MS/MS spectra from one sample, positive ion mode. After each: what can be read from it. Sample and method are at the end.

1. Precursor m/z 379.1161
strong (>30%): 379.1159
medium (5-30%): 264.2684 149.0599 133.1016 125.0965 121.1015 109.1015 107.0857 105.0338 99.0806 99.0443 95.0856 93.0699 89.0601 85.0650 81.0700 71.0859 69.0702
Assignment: Best ion formula, uncertain: C20H20NaO6+. Retention time: 220 s.
Assigned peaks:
69.0702: C5H9+
71.0859: C5H11+
81.0700: C6H9+
85.0650: C5H9O+
89.0601: C4H9O2+
93.0699: C7H9+
95.0856: C7H11+
99.0443: C5H7O2+
99.0806: C6H11O+
105.0338: C7H5O+
107.0857: C8H11+
109.1015: C8H13+
121.1015: C9H13+
125.0965: C8H13O+
133.1016: C10H13+
149.0599: C9H9O2+
379.1159: C20H20NaO6+ precursor

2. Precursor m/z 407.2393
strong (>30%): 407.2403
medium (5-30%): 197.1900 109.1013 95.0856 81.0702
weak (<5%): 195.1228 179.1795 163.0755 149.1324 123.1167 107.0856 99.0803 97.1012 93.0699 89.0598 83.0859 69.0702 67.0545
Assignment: Best ion formula, uncertain: C21H36NaO6+. Retention time: 224 s.
Assigned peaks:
67.0545: C5H7+
69.0702: C5H9+
81.0702: C6H9+
83.0859: C6H11+
93.0699: C7H9+
95.0856: C7H11+
97.1012: C7H13+
99.0803: C6H11O+
107.0856: C8H11+
109.1013: C8H13+
123.1167: C9H15+
149.1324: C11H17+
163.0755: C10H11O2+
179.1795: C13H23+
195.1228: C8H19O5+
197.1900: C13H25O+
407.2403: C21H36NaO6+ precursor

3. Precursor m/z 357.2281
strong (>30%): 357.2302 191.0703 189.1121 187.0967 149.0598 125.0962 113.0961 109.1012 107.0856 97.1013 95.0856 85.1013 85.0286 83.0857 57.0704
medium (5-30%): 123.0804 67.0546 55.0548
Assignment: Best ion formula, uncertain: C19H33O6+. The call may need more than this one scan. Retention time: 221 s.
Assigned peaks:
55.0548: C4H7+
57.0704: C4H9+
67.0546: C5H7+
83.0857: C6H11+
85.0286: C4H5O2+
85.1013: C6H13+
95.0856: C7H11+
97.1013: C7H13+
107.0856: C8H11+
109.1012: C8H13+
113.0961: C7H13O+
123.0804: C8H11O+
125.0962: C8H13O+
149.0598: C9H9O2+
187.0967: C9H15O4+ loss of C10H18O2
189.1121: C9H17O4+ loss of C10H16O2
191.0703: C11H11O3+ loss of C8H22O3
357.2302: C19H33O6+ precursor

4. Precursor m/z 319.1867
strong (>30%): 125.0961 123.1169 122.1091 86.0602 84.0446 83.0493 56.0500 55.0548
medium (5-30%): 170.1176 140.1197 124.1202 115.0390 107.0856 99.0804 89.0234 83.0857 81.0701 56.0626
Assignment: C14H27N2O6+; most likely C14H23NO6 as [M+NH4]+. No structure assigned. This ion alone may not settle the call. Retention time: 224 s.
Assigned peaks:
55.0548: C4H7+
56.0500: C3H6N+
81.0701: C6H9+
83.0493: C5H7O+
83.0857: C6H11+
84.0446: C4H6NO+
86.0602: C4H8NO+
89.0234: C3H5O3+
99.0804: C6H11O+
107.0856: C8H11+
115.0390: C5H7O3+
123.1169: C9H15+ loss of C5H12N2O6
125.0961: C8H13O+ loss of C6H14N2O5
170.1176: C9H16NO2+ loss of C5H11NO4

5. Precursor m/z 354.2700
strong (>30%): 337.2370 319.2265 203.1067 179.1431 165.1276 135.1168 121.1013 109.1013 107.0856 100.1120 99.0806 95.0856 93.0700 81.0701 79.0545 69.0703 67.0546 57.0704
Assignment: Best ion formula, uncertain: C21H37O4+. What was isolated is the M+1 isotope of that ion. Retention time: 227 s.

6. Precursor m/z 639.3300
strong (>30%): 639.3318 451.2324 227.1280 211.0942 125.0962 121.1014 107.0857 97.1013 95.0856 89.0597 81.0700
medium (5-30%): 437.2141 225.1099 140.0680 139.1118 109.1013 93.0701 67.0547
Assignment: Best ion formula, uncertain: C31H52NaO12+. Retention time: 226 s.
Assigned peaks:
67.0547: C5H7+
81.0700: C6H9+
89.0597: C4H9O2+
93.0701: C7H9+
95.0856: C7H11+
97.1013: C7H13+
107.0857: C8H11+
109.1013: C8H13+
121.1014: C9H13+
125.0962: C8H13O+
139.1118: C9H15O+
211.0942: C9H16NaO4+
225.1099: C10H18NaO4+
227.1280: C12H19O4+
639.3318: C31H52NaO12+ precursor

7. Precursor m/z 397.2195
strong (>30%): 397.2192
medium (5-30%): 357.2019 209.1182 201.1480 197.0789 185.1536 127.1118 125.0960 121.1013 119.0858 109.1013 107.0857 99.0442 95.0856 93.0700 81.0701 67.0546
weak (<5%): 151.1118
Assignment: By mass alone: 121.1013 C9H13+, 119.0858 C9H11+, 109.1013 C8H13+, 107.0857 C8H11+, 95.0856 C7H11+, 93.0700 C7H9+, 81.0701 C6H9+, 67.0546 C5H7+. Tentative formulas, best first: C19H34NaO7+ (score 0.08, explains 96%). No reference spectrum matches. Retention time: 223 s.

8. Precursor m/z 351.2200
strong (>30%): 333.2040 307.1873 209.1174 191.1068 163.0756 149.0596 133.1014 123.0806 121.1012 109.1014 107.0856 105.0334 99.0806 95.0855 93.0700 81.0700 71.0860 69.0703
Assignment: Best ion formula, uncertain: C20H31O5+. Retention time: 227 s.
Assigned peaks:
69.0703: C5H9+
71.0860: C5H11+
81.0700: C6H9+
93.0700: C7H9+
95.0855: C7H11+
99.0806: C6H11O+
105.0334: C7H5O+
107.0856: C8H11+
109.1014: C8H13+
121.1012: C9H13+
123.0806: C8H11O+
133.1014: C10H13+
149.0596: C9H9O2+
163.0756: C10H11O2+ loss of C10H20O3
191.1068: C12H15O2+ loss of C8H16O3
209.1174: C12H17O3+ loss of C8H14O2
333.2040: C20H29O4+ loss of H2O

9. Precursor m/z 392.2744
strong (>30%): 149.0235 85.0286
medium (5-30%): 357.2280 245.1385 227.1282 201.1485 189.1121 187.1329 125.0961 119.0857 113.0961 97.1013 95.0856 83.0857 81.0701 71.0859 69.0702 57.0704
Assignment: By mass alone: 119.0857 C9H11+, 97.1013 C7H13+, 95.0856 C7H11+, 85.0286 C4H5O2+, 83.0857 C6H11+, 81.0701 C6H9+, 71.0859 C5H11+, 69.0702 C5H9+, 57.0704 C4H9+. No confident formula. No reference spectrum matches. Retention time: 220 s.

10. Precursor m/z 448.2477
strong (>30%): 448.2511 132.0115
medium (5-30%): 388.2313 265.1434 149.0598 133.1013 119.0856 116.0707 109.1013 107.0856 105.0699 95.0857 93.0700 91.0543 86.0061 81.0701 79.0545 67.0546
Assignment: By mass alone: 133.1013 C10H13+, 119.0856 C9H11+, 116.0707 C5H10NO2+, 109.1013 C8H13+, 107.0856 C8H11+, 105.0699 C8H9+, 95.0857 C7H11+, 93.0700 C7H9+, 91.0543 C7H7+, 81.0701 C6H9+, 79.0545 C6H7+, 67.0546 C5H7+. Possible markers: 91.0543 (benzyl or tropylium). Tentative formulas, best first: C20H38N3O6S+ (score 0.12, explains 92%). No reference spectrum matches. Retention time: 225 s.

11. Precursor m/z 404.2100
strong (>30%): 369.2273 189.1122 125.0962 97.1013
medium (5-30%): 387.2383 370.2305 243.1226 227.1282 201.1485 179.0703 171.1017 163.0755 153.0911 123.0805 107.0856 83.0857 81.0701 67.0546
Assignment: By mass alone: 107.0856 C8H11+, 97.1013 C7H13+, 83.0857 C6H11+, 81.0701 C6H9+, 67.0546 C5H7+. No confident formula. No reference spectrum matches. Retention time: 225 s.

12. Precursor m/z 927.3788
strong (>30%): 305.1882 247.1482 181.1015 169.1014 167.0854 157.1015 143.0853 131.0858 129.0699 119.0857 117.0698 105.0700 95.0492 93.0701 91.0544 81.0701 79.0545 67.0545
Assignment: By mass alone: 169.1014 C13H13+, 157.1015 C12H13+, 143.0853 C11H11+, 131.0858 C10H11+, 129.0699 C10H9+, 119.0857 C9H11+, 117.0698 C9H9+, 105.0700 C8H9+, 93.0701 C7H9+, 91.0544 C7H7+, 81.0701 C6H9+, 79.0545 C6H7+, 67.0545 C5H7+. Possible markers: 91.0544 (benzyl or tropylium). No confident formula. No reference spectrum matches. Retention time: 221 s.

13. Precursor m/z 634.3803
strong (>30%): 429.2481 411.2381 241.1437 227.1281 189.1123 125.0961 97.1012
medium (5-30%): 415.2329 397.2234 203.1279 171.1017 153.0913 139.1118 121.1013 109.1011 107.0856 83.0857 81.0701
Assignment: Best ion formula, uncertain: C31H56NO12+. Retention time: 227 s.
Assigned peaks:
81.0701: C6H9+
83.0857: C6H11+
97.1012: C7H13+
107.0856: C8H11+
109.1011: C8H13+
121.1013: C9H13+
125.0961: C8H13O+
139.1118: C9H15O+
153.0913: C9H13O2+
171.1017: C9H15O3+
189.1123: C9H17O4+
203.1279: C10H19O4+
227.1281: C12H19O4+
241.1437: C13H21O4+
397.2234: C21H33O7+
411.2381: C22H35O7+
415.2329: C21H35O8+
429.2481: C22H37O8+

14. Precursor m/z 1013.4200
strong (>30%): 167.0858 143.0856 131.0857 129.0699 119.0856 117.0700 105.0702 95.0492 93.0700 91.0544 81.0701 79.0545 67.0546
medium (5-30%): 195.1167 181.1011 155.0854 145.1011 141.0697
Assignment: By mass alone: 155.0854 C12H11+, 145.1011 C11H13+, 143.0856 C11H11+, 141.0697 C11H9+, 131.0857 C10H11+, 129.0699 C10H9+, 119.0856 C9H11+, 117.0700 C9H9+, 105.0702 C8H9+, 93.0700 C7H9+, 91.0544 C7H7+, 81.0701 C6H9+, 79.0545 C6H7+, 67.0546 C5H7+. Possible markers: 91.0544 (benzyl or tropylium). No confident formula. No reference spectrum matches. Retention time: 226 s.

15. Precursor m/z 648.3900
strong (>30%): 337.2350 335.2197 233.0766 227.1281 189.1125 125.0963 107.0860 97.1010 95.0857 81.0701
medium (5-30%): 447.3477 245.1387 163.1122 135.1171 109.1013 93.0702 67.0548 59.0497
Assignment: Best ion formula, uncertain: C32H58NO12+. This scan alone may not settle the call. Retention time: 219 s.
Assigned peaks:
59.0497: C3H7O+
67.0548: C5H7+
81.0701: C6H9+
93.0702: C7H9+
95.0857: C7H11+
97.1010: C7H13+
107.0860: C8H11+
109.1013: C8H13+
125.0963: C8H13O+
135.1171: C10H15+
163.1122: C11H15O+
189.1125: C9H17O4+
227.1281: C12H19O4+
245.1387: C12H21O5+
335.2197: C20H31O4+
447.3477: C28H47O4+

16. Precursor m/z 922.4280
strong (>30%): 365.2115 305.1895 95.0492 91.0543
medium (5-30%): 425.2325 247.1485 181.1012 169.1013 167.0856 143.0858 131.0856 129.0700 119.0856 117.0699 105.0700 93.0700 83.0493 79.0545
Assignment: By mass alone: 169.1013 C13H13+, 143.0858 C11H11+, 131.0856 C10H11+, 129.0700 C10H9+, 119.0856 C9H11+, 117.0699 C9H9+, 105.0700 C8H9+, 93.0700 C7H9+, 91.0543 C7H7+, 79.0545 C6H7+. Possible markers: 91.0543 (benzyl or tropylium). No confident formula. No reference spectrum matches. Retention time: 220 s.

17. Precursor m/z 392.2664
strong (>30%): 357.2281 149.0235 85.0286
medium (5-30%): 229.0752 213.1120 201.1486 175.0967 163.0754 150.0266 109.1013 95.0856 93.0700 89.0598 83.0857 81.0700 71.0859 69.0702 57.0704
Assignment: Best ion formula, uncertain: C19H38NO7+. Retention time: 226 s.
Assigned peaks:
57.0704: C4H9+
69.0702: C5H9+
71.0859: C5H11+
81.0700: C6H9+
83.0857: C6H11+
85.0286: C4H5O2+
89.0598: C4H9O2+
93.0700: C7H9+
95.0856: C7H11+
109.1013: C8H13+
149.0235: C8H5O3+
163.0754: C10H11O2+
175.0967: C8H15O4+
201.1486: C11H21O3+ loss of C8H17NO4
213.1120: C11H17O4+ loss of C8H21NO3
357.2281: C19H33O6+ loss of H2O + NH3

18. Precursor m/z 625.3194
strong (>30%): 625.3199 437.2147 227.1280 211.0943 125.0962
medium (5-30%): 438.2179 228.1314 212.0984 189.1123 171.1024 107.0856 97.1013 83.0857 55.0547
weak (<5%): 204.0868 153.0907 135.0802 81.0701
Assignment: Best ion formula, uncertain: C30H50NaO12+. Retention time: 219 s.
Assigned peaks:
55.0547: C4H7+
81.0701: C6H9+
83.0857: C6H11+
97.1013: C7H13+
107.0856: C8H11+
125.0962: C8H13O+
135.0802: C9H11O+
153.0907: C9H13O2+
171.1024: C9H15O3+
189.1123: C9H17O4+
211.0943: C9H16NaO4+
227.1280: C12H19O4+
625.3199: C30H50NaO12+ precursor

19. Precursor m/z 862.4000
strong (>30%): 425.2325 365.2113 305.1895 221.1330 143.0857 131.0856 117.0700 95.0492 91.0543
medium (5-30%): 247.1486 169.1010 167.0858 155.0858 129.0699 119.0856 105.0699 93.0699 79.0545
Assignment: By mass alone: 169.1010 C13H13+, 155.0858 C12H11+, 143.0857 C11H11+, 131.0856 C10H11+, 129.0699 C10H9+, 119.0856 C9H11+, 117.0700 C9H9+, 105.0699 C8H9+, 93.0699 C7H9+, 91.0543 C7H7+, 79.0545 C6H7+. Possible markers: 91.0543 (benzyl or tropylium). No confident formula. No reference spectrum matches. Retention time: 221 s.

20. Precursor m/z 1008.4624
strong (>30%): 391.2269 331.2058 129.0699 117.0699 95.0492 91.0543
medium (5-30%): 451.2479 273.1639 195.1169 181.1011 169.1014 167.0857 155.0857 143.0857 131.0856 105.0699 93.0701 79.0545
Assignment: By mass alone: 169.1014 C13H13+, 155.0857 C12H11+, 143.0857 C11H11+, 131.0856 C10H11+, 129.0699 C10H9+, 117.0699 C9H9+, 105.0699 C8H9+, 93.0701 C7H9+, 91.0543 C7H7+, 79.0545 C6H7+. Possible markers: 91.0543 (benzyl or tropylium). No confident formula. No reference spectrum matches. Retention time: 225 s.

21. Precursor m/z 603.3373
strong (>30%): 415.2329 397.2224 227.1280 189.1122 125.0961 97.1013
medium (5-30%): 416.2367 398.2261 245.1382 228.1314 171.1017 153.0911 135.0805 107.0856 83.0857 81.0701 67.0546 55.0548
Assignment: Best ion formula, uncertain: C30H51O12+. Retention time: 219 s.
Assigned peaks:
55.0548: C4H7+
67.0546: C5H7+
81.0701: C6H9+
83.0857: C6H11+
97.1013: C7H13+
107.0856: C8H11+
125.0961: C8H13O+
135.0805: C9H11O+
153.0911: C9H13O2+
171.1017: C9H15O3+
189.1122: C9H17O4+
227.1280: C12H19O4+
245.1382: C12H21O5+
397.2224: C21H33O7+
415.2329: C21H35O8+ loss of C9H16O4

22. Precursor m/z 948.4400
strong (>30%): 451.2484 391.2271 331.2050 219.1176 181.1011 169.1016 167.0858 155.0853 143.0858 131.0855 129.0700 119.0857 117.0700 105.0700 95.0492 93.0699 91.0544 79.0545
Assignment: By mass alone: 169.1016 C13H13+, 155.0853 C12H11+, 143.0858 C11H11+, 131.0855 C10H11+, 129.0700 C10H9+, 119.0857 C9H11+, 117.0700 C9H9+, 105.0700 C8H9+, 93.0699 C7H9+, 91.0544 C7H7+, 79.0545 C6H7+. Possible markers: 91.0544 (benzyl or tropylium). No confident formula. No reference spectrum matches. Retention time: 226 s.

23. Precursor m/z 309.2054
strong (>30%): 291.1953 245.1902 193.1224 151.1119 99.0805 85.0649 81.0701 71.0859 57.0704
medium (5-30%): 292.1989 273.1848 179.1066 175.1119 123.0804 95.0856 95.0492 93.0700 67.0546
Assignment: A weak lead: FA 18:4;O2, C18H28O4, [M+H]+. Retention time: 225 s.
Assigned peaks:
57.0704: C4H9+
67.0546: C5H7+
71.0859: C5H11+
81.0701: C6H9+
85.0649: C5H9O+
93.0700: C7H9+
95.0492: C6H7O+
95.0856: C7H11+
99.0805: C6H11O+
123.0804: C8H11O+ loss of C10H18O3
151.1119: C10H15O+ loss of C8H14O3
175.1119: C12H15O+ loss of C6H14O3
179.1066: C11H15O2+ loss of C7H14O2
193.1224: C12H17O2+ loss of C6H12O2
245.1902: C17H25O+ loss of CH2O2 + H2O
273.1848: C18H25O2+ loss of 2 H2O
291.1953: C18H27O3+ loss of H2O

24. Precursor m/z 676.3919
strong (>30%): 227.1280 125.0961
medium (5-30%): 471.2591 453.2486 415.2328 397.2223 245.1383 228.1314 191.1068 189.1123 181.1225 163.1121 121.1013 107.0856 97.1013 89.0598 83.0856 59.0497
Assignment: By mass alone: 121.1013 C9H13+, 107.0856 C8H11+, 97.1013 C7H13+, 89.0598 C4H9O2+, 83.0856 C6H11+, 59.0497 C3H7O+. Tentative formulas, best first: C33H58NO13+ (score 0.19, explains 96%). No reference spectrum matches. Retention time: 219 s.

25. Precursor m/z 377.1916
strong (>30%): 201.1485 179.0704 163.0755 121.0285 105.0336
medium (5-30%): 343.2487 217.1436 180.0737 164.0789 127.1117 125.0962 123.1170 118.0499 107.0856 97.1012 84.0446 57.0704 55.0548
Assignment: By mass alone: 123.1170 C9H15+, 118.0499 C4H8NO3+, 107.0856 C8H11+, 97.1012 C7H13+, 84.0446 C4H6NO+, 57.0704 C4H9+, 55.0548 C4H7+. Possible markers: 84.0446 (glutamate or glutamine fragment). No confident formula. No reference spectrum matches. Retention time: 226 s.

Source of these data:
Organism or sample type: Homo sapiens
Instrument: Q Exactive
Study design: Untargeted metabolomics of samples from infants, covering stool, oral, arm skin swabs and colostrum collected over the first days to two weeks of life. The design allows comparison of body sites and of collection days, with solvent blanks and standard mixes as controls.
Time: day 2
Method: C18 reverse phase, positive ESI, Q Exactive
Material: feces
Extract: ethanol-water (9:1)
Accession: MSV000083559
